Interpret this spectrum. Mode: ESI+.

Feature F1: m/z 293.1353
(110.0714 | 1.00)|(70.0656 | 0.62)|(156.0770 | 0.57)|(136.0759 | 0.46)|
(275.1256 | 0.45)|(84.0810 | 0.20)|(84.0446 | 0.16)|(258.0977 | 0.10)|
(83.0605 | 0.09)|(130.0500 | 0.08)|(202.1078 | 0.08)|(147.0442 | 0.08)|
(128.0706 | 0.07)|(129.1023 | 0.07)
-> [M+H]+ of C12H16N6O3; probably His-his, NC(Cc1c[nH]cn1)C(=O)NC(Cc1c[nH]cn1)C(=O)O or a near isomer. Retention time: 20 s.
Chance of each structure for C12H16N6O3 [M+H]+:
  72% His-his, NC(Cc1c[nH]cn1)C(=O)NC(Cc1c[nH]cn1)C(=O)O
  28% something else
Peaks:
  275.1256 C12H15N6O2+ loss of H2O
  156.0770 C6H10N3O2+ loss of C6H7N3O
  136.0759 C8H10NO+ loss of C4H7N5O2
  130.0500 C5H8NO3+ loss of C7H9N5
  129.1023 C6H13N2O+ loss of C6H4N4O2
  128.0706 C6H10NO2+ loss of C6H7N5O
  110.0714 C5H8N3+ loss of C7H9N3O3
  84.0810 C5H10N+
  84.0446 C4H6NO+
  83.0605 C4H7N2+
  70.0656 C4H8N+

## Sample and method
Organism: Homo sapiens
Acquired on: Q Exactive
Preparation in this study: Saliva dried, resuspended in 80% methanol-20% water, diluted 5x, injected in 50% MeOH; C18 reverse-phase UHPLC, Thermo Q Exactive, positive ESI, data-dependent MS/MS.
Time: 19:00 h
Extract: 80% methanol
Material: saliva
Project: SEED - Saliva Dataset
MassIVE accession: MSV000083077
